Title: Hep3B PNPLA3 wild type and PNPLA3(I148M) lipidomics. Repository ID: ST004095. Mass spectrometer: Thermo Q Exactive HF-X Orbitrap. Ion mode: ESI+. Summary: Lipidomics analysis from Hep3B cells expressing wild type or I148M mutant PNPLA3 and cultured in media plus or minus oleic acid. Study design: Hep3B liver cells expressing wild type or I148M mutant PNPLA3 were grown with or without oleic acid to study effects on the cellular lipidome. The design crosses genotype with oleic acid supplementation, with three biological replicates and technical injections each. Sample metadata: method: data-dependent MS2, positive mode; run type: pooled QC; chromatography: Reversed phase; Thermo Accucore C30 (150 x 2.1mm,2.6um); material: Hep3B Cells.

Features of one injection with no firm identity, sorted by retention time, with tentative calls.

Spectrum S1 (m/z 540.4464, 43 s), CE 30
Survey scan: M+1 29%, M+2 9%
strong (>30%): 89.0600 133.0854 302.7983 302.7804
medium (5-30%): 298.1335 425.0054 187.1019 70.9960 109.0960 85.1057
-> Tentative composition C28H62NO8+. Much of the strong signal is not assigned to this ion.

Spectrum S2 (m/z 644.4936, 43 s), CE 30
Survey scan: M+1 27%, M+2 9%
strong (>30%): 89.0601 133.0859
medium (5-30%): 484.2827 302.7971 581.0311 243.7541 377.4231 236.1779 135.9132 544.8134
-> Likely formula C32H66O11 ([M+NH4]+, ion C32H70NO11+).

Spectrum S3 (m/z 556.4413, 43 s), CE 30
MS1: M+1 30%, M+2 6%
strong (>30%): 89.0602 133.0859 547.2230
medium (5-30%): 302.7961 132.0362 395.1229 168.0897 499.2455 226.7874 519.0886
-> Likely formula C28H58O9 ([M+NH4]+, ion C28H62NO9+). Much of the strong signal is not assigned to this ion.

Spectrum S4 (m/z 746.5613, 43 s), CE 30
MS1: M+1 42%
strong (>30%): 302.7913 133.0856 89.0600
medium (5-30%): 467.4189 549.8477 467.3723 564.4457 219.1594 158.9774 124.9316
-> Tentative composition C37H80NO13+.

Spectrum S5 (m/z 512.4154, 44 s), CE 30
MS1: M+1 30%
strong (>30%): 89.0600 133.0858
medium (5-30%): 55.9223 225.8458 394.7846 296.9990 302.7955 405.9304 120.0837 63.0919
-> Tentative composition C26H58NO8+. Much of the strong signal is not assigned to this ion.

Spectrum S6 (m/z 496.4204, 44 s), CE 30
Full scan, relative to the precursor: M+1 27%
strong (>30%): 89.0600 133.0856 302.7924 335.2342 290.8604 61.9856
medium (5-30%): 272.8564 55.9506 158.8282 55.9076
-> Tentative composition C26H58NO7+. Much of the strong signal is not assigned to this ion.

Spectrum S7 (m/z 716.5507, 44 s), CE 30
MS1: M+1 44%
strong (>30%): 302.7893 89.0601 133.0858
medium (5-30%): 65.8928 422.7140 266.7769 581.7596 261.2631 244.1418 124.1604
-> Not annotated.

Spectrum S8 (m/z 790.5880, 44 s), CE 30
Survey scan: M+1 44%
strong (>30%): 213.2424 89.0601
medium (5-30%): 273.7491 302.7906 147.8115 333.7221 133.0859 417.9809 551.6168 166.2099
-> Unassigned.
